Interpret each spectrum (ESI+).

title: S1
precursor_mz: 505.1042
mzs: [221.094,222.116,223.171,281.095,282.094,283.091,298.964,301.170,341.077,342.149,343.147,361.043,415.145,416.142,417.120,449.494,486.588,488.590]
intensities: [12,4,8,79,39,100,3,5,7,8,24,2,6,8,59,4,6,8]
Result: Likely siloxane background ion. This scan alone may not settle the call. RT = 3383 s

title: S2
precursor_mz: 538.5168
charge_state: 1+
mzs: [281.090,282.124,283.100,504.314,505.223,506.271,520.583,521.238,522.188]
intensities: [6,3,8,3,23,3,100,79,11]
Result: Ion formula probably C34H68NO3+. This scan alone may not settle the call. Some main peaks are unassigned, so the spectrum may be mixed. RT = 3427 s

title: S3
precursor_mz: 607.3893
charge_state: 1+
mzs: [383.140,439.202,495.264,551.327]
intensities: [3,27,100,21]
label: [null,"C26H32O4P+ (loss of C12H24)","C30H40O4P+ (loss of C8H16)","C34H48O4P+ (loss of C4H8)"]
Result: Ion C38H56O4P+, likely [M+H]+ of C38H55O4P; structure open. Class: Organic phosphoric acids and derivatives. RT = 3382 s.
Candidates for C38H55O4P [M+H]+, with the chance of each: CC(C)(C)c1ccc(OP(=O)(Oc2ccc(C(C)(C)C)cc2C(C)(C)C)Oc2ccc(C(C)(C)C)cc2C(C)(C)C)cc1 (in silico): 0.16; (2-tert-butylphenyl) bis(2,4-ditert-butylphenyl) phosphate, CC(C)(C)c1ccc(OP(=O)(Oc2ccccc2C(C)(C)C)Oc2ccc(C(C)(C)C)cc2C(C)(C)C)c(C(C)(C)C)c1: 0.04; none of these: 0.80

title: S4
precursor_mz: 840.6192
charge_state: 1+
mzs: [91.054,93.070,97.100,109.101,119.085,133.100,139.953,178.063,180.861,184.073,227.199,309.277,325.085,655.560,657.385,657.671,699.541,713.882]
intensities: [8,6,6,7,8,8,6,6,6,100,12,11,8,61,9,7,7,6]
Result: Fragments with one fitting formula: 133.100 C10H13+, 119.085 C9H11+, 109.101 C8H13+, 97.100 C7H13+, 93.070 C7H9+, 91.054 C7H7+. Formula: undetermined. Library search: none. RT = 3260 s

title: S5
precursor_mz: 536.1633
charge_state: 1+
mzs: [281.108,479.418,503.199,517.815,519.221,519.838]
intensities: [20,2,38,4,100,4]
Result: Likely siloxane background ion. This scan alone may not settle the call. RT = 3434 s

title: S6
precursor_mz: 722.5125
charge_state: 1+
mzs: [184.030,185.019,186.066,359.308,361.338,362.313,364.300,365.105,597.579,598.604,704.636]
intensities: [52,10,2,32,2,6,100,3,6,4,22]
label: [null,"C4H10O6P+",null,null,null,null,"C26H38N+",null,null,null,null]
Result: Ion formula probably C41H73NO7P+. This scan alone may not settle the call. RT = 3288 s

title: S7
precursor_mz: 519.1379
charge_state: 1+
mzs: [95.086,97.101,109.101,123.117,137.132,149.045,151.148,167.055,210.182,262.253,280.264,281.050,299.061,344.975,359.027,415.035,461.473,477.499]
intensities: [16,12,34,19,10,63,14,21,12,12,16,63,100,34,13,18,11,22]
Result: Fragments with one fitting formula: 151.148 C11H19+, 137.132 C10H17+, 123.117 C9H15+, 109.101 C8H13+, 97.101 C7H13+, 95.086 C7H11+. Formula: undetermined. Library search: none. RT = 3380 s

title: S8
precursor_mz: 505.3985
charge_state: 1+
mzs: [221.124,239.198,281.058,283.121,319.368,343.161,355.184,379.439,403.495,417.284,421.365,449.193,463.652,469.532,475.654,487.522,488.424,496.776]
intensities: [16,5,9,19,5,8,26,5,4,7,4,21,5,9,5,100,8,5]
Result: Likely siloxane background ion. This scan alone may not settle the call. RT = 3322 s

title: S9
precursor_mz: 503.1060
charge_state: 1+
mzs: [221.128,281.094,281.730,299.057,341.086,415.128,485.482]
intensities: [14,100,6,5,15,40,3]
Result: Likely siloxane background ion. This scan alone may not settle the call. RT = 3370 s

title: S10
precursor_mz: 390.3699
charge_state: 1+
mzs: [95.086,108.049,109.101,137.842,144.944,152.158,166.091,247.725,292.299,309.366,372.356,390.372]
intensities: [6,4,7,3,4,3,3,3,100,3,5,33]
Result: Tentative formulas, best first: C26H48NO+ (50% of fragment height). If right, neutral C26H47NO, [M+H]+. Assuming C26H48NO+: fragment formulas: 292.299 C20H38N+, 109.101 C8H13+, 95.086 C7H11+. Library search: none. RT = 3327 s

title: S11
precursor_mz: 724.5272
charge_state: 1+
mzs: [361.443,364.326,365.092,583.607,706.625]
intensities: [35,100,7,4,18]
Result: A weak lead: PE 36:3, C41H76NO8P, [M+H-H2O]+. RT = 3390 s

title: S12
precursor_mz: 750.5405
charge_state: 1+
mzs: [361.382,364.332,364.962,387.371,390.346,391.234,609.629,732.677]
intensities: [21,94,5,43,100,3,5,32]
label: ["C26H49+",null,null,null,null,null,null,null]
Result: The ion is C43H77NO7P+. This scan alone may not settle the call. RT = 3427 s

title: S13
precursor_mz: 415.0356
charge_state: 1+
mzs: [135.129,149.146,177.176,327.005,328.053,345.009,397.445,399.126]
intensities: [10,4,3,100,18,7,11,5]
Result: Likely inorganic or metal-containing ion. This scan alone may not settle the call. RT = 3371 s

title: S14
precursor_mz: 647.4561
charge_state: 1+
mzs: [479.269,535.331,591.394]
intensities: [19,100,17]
label: ["C30H40O3P+ (loss of C12H24)","C34H48O3P+ (loss of C8H16)","C38H56O3P+ (loss of C4H8)"]
Result: Likely Irgafos 168, CC(C)(C)c1ccc(OP(Oc2ccc(C(C)(C)C)cc2C(C)(C)C)Oc2ccc(C(C)(C)C)cc2C(C)(C)C)c(C(C)(C)C)c1 or a close isomer (C42H63O3P, [M+H]+). RT = 3443 s.
Candidates for C42H63O3P [M+H]+, with the chance of each: Irgafos 168, CC(C)(C)c1ccc(OP(Oc2ccc(C(C)(C)C)cc2C(C)(C)C)Oc2ccc(C(C)(C)C)cc2C(C)(C)C)c(C(C)(C)C)c1: 0.41; none of these: 0.59

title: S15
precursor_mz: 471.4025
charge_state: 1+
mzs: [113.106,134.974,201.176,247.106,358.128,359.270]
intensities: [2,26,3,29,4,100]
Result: The ion is C28H55O5+. This scan alone may not settle the call. Some main peaks are unassigned, so the spectrum may be mixed. RT = 3265 s

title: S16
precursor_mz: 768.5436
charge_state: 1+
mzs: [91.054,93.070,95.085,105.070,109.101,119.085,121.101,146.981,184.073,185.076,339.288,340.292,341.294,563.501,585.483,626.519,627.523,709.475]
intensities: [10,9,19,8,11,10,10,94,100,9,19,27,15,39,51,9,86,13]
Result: Losses from the precursor: C2H8NO4P to 627.523. Fragments with one fitting formula: 121.101 C9H13+, 119.085 C9H11+, 109.101 C8H13+, 105.070 C8H9+, 95.085 C7H11+, 93.070 C7H9+, 91.054 C7H7+. Formula: undetermined. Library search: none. RT = 3324 s

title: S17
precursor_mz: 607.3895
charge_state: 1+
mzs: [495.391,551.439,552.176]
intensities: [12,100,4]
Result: Ion formula probably C38H56O4P+. This scan alone may not settle the call. Some main peaks are unassigned, so the spectrum may be mixed. RT = 3321 s

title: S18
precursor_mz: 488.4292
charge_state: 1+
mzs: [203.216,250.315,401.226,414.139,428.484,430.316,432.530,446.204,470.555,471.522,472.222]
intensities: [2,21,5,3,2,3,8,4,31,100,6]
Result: Ion formula probably C28H58NO5+. This ion alone may not settle the call. Some main peaks are unassigned, so the spectrum may be mixed. RT = 3266 s

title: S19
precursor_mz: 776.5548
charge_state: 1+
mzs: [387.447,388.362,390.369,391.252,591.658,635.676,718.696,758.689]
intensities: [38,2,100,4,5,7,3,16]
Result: Ion formula probably C45H79NO7P+. This scan alone may not settle the call. Some main peaks are unassigned, so the spectrum may be mixed. RT = 3436 s

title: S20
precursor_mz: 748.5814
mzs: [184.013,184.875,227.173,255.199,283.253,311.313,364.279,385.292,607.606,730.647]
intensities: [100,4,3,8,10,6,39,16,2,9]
label: [null,null,null,null,null,null,null,"C22H41O5+",null,null]
Result: Ion formula probably C41H83NO8P+. This scan alone may not settle the call. RT = 3442 s

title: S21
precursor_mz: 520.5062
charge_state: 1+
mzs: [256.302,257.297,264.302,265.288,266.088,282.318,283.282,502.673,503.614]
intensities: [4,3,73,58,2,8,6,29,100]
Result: The ion is C34H66NO2+. This scan alone may not settle the call. Some main peaks are unassigned, so the spectrum may be mixed. RT = 3413 s

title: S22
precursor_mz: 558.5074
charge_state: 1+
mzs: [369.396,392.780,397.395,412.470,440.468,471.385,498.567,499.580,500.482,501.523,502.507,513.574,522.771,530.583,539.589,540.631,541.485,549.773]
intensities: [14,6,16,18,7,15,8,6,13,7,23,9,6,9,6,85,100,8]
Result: Ion formula probably C33H68NO5+. This scan alone may not settle the call. RT = 3282 s

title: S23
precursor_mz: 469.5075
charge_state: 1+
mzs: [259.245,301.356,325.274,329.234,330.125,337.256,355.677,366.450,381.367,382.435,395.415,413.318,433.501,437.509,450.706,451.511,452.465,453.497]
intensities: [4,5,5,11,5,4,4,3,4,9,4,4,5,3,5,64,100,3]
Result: Ion formula probably C30H65N2O+. This scan alone may not settle the call. RT = 3366 s

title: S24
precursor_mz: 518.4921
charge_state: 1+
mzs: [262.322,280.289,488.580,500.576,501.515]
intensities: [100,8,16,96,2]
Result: The ion is C34H64NO2+. This scan alone may not settle the call. Some main peaks are unassigned, so the spectrum may be mixed. RT = 3274 s

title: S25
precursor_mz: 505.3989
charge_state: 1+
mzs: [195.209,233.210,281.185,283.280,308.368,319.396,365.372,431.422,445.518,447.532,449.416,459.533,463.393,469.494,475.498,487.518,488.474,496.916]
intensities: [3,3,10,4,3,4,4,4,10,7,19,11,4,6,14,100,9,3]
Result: Ion formula probably C30H53N2O4+. This scan alone may not settle the call. Some main peaks are unassigned, so the spectrum may be mixed. RT = 3253 s

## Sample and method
Organism: Homo sapiens
Acquired on: LTQ Orbitrap Velos
Preparation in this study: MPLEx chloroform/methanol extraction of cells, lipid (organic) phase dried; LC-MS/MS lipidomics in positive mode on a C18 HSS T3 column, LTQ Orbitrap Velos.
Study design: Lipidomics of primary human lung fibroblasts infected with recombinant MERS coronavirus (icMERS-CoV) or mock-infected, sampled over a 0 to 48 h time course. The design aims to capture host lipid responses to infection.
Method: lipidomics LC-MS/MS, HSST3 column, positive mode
Material: primary lung fibroblasts
Time: 12 h
Treatment: mock infection (control)
Project: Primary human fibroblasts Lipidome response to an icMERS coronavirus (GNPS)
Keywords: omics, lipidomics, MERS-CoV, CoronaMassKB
